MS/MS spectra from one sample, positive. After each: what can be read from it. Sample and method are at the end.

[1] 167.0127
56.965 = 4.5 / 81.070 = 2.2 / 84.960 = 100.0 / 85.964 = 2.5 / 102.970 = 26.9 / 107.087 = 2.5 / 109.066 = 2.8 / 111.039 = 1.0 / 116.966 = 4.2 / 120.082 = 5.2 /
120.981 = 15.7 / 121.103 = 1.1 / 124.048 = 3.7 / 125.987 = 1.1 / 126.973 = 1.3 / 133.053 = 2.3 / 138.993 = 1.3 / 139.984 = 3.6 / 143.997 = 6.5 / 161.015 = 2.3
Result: Likely inorganic or metal-containing ion. It comes off at 143 s.

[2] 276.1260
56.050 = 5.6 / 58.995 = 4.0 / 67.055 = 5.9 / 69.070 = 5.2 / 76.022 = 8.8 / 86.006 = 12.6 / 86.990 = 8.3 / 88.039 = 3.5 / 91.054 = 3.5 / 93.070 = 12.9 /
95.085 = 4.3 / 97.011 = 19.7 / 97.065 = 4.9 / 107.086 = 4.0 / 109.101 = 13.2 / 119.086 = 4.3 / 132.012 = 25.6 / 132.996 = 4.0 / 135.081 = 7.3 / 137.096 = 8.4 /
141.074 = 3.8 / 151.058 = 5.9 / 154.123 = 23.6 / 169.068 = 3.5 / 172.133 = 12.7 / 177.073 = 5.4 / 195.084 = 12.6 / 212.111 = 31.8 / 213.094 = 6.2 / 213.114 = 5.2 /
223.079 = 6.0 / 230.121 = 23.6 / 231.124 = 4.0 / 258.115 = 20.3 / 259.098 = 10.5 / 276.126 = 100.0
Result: Losses from the precursor: H2O to 258.115, CH2O2 to 230.121, CH2O2 + H2O to 212.111. Fragment formulas: 212.111 C11H18NOS+, 154.123 C9H16NO+, 132.012 C4H6NO2S+. Tentatively 2-(7-carboxyheptyl)-1,3-thiazolidine-4-carboxylic acid, O=C(O)CCCCCCCC1NC(C(=O)O)CS1 (C12H21NO4S, [M+H]+). Likely class: Carboxylic acids and derivatives. It comes off at 145 s.
Structure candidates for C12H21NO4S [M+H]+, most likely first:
  2-(7-carboxyheptyl)-1,3-thiazolidine-4-carboxylic acid, O=C(O)CCCCCCCC1NC(C(=O)O)CS1, p=0.68
  not listed, p=0.32

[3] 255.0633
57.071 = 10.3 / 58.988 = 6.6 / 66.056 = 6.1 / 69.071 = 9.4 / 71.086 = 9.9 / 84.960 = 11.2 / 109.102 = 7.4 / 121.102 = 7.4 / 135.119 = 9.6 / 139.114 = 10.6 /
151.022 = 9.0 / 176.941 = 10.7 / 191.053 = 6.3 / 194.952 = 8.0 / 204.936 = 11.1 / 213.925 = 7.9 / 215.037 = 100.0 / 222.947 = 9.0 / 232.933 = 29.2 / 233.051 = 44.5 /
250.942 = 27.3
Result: Ion formula C10H16KO5+; adduct and structure open. Another ion of the same compound would help confirm this. Much of the strong signal is not assigned to this ion. It comes off at 145 s.

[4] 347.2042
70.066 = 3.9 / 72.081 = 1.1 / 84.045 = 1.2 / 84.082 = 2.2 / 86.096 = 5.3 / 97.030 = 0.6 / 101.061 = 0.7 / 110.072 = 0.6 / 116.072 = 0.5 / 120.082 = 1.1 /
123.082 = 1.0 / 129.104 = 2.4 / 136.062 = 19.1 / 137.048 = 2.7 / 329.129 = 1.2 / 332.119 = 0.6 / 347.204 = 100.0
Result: Small ions: 86.096 C5H12N+, 84.082 C5H10N+, 84.045 C4H6NO+, 72.081 C4H10N+, 70.066 C4H8N+. Possible markers: 86.096 (leucine or isoleucine immonium), 70.066 (proline immonium). It comes off at 147 s.

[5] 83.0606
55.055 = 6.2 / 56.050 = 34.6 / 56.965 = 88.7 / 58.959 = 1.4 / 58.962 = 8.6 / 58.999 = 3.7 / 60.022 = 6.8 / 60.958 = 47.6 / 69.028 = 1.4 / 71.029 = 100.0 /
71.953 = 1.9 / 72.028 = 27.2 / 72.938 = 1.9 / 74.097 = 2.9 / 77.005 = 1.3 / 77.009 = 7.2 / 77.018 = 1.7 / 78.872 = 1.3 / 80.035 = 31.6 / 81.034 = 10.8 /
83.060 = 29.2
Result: Losses from the precursor: HCN to 56.050. Tentative composition C4H7N2+. The call may need more than this one scan. Much of the strong signal is not assigned to this ion. It comes off at 151 s.

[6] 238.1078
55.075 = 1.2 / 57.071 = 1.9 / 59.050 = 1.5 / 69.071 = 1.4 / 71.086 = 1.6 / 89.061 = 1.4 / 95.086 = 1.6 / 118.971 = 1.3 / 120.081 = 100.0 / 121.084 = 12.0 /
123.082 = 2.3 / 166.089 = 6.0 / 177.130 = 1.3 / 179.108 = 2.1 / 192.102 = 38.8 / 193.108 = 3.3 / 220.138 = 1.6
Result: Losses from the precursor: CH2O2 to 192.102. Fragment formulas: 192.102 C11H14NO2+, 120.081 C8H10N+. Tentatively N-lactoyl-phenylalanine, CC(O)C(=O)NC(Cc1ccccc1)C(=O)O (C12H15NO4, [M+H]+). Likely class: Carboxylic acids and derivatives. It comes off at 152 s.
Structure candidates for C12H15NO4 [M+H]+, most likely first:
  N-lactoyl-phenylalanine, CC(O)C(=O)NC(Cc1ccccc1)C(=O)O, p=0.59
  3-hydroxypropionyl phenylalanine, O=C(CCO)NC(Cc1ccccc1)C(=O)O, p=0.07
  not listed, p=0.34

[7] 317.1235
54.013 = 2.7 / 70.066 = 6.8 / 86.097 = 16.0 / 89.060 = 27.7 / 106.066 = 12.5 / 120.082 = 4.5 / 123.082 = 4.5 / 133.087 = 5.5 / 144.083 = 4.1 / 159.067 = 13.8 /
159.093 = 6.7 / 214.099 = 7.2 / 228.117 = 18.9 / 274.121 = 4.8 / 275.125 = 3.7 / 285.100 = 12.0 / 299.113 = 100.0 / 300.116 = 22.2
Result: Losses from the precursor: H2O to 299.113. C15H17N4O4+; most likely C15H16N4O4 as [M+H]+. No structure assigned. This scan alone may not settle the call. It comes off at 155 s.

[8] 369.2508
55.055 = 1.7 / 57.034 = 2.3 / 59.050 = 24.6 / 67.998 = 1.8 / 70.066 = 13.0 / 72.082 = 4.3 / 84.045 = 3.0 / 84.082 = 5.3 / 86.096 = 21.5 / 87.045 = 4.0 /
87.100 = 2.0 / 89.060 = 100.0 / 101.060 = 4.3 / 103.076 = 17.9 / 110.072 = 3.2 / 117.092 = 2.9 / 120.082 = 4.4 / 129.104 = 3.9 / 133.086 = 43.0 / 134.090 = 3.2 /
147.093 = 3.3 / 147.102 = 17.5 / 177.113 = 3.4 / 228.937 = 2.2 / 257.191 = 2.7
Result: Small ions: 89.060 C4H9O2+, 86.096 C5H12N+, 84.082 C5H10N+, 70.066 C4H8N+, 59.050 C3H7O+. Possible markers: 89.060 (polyethylene glycol unit), 86.096 (leucine or isoleucine immonium). Tentative formulas, best first: C16H38N2O5P+ (score 0.14, explains 94%). It comes off at 156 s.

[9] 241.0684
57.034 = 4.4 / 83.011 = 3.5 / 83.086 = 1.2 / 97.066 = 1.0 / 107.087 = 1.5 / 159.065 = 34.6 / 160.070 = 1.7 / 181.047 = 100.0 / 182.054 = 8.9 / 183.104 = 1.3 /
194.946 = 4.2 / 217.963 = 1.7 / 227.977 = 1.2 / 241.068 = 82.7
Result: Losses from the precursor: C2H4O2 to 181.047. Fragment formulas: 181.047 C7H10NaO4+, 159.065 C7H11O4+, 57.034 C3H5O+. Likely triacetin, CC(=O)OCC(COC(C)=O)OC(C)=O (C9H14O6, [M+Na]+). Likely class: Glycerolipids. It comes off at 156 s.
Structure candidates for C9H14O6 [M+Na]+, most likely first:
  triacetin, CC(=O)OCC(COC(C)=O)OC(C)=O, p=0.89
  not listed, p=0.11

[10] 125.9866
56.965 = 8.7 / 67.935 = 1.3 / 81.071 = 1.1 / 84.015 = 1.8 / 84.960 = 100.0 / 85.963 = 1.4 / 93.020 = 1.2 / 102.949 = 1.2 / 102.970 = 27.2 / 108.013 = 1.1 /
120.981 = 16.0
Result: Probably not a sample metabolite as such: calcium adduct ion, CaC3H4NO2+. It comes off at 157 s.

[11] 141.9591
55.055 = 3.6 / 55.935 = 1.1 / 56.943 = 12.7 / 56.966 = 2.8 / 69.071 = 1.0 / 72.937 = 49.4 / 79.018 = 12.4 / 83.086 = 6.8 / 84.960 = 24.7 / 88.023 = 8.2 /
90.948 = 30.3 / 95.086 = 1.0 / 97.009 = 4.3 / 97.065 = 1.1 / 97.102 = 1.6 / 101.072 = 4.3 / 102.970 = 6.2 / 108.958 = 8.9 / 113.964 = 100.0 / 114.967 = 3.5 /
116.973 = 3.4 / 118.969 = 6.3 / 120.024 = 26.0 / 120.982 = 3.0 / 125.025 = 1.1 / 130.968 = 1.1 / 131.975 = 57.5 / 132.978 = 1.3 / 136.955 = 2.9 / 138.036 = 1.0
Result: Likely inorganic or metal-containing ion. It comes off at 158 s.

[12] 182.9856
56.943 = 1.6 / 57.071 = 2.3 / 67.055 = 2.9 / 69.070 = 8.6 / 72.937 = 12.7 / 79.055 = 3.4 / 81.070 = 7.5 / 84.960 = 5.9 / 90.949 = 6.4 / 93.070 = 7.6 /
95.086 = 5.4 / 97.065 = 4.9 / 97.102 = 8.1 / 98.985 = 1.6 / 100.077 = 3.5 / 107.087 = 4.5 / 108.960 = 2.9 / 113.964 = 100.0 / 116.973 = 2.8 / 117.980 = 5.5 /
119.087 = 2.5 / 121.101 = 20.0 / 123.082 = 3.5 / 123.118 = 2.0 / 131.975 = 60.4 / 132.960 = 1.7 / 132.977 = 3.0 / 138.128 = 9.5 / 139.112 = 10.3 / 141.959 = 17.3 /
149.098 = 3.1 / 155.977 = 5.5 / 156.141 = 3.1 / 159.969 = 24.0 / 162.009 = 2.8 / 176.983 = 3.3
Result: Likely inorganic or metal-containing ion. It comes off at 161 s.

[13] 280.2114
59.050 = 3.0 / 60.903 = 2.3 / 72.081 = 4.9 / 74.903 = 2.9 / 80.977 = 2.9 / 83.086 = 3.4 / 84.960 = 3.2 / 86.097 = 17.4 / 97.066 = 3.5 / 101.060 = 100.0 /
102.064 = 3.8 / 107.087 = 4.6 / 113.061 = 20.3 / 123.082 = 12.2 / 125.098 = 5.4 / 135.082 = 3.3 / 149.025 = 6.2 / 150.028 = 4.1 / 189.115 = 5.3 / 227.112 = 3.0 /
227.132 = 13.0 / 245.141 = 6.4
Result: Fragment formulas: 107.087 C8H11+, 101.060 C5H9O2+. Tentative composition C13H30NO5+. It comes off at 162 s.

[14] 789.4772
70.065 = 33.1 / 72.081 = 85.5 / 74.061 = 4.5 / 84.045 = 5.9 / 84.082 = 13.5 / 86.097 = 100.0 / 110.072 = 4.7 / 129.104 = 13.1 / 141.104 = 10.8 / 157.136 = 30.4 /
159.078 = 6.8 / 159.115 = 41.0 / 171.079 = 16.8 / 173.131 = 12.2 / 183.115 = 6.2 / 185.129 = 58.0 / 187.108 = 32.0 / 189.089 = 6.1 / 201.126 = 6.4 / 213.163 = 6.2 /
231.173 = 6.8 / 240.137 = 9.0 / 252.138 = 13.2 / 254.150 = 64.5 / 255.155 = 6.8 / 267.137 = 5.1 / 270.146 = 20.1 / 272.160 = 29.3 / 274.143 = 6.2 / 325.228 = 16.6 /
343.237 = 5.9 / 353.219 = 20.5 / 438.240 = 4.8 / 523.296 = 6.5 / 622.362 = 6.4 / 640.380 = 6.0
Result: Assigned ions: 254.150 C12H20N3O3+, 86.097 C5H12N+, 72.081 C4H10N+. Tentatively CC(C)CC(N)C(=O)NC(C)C(=O)NC(CO)C(=O)NC(C(=O)NC(CO)C(=O)NC(C(=O)NC(C(=O)NC(CC(C)C)C(=O)O)C(C)C)C(C)O)C(C)C or a related isomer (C35H64N8O12, [M+H]+). It comes off at 163 s.
Structure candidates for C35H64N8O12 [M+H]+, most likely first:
  CC(C)CC(N)C(=O)NC(C)C(=O)NC(CO)C(=O)NC(C(=O)NC(CO)C(=O)NC(C(=O)NC(C(=O)NC(CC(C)C)C(=O)O)C(C)C)C(C)O)C(C)C, p=0.55
  not listed, p=0.45

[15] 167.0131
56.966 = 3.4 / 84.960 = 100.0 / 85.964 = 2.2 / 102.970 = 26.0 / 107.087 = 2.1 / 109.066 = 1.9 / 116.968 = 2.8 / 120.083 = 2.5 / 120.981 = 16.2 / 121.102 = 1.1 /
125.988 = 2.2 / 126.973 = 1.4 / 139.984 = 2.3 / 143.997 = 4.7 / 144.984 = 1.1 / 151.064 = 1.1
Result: Likely inorganic or metal-containing ion. It comes off at 165 s.

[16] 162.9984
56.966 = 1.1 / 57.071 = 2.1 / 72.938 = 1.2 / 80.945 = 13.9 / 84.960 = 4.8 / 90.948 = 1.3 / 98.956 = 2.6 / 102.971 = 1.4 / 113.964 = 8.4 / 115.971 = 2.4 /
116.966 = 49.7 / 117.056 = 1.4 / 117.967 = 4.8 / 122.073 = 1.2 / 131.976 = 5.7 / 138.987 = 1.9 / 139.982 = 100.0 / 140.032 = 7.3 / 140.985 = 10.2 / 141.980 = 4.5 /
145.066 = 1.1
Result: Likely inorganic or metal-containing ion. It comes off at 166 s.

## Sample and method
Sample origin: Mus musculus
Mass spectrometer: Q-Exactive
Preparation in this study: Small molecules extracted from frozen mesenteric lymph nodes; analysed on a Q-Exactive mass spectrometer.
Genotype: LDLR knockout
Material: mesenteric lymph node
Medium: high-fat diet
Treatment: room air control
Latitude and longitude as deposited: 32.84 N, 117.26 W
Time: 6 weeks
Data set: Mouse Mesenteric Lymph Node Metabolites
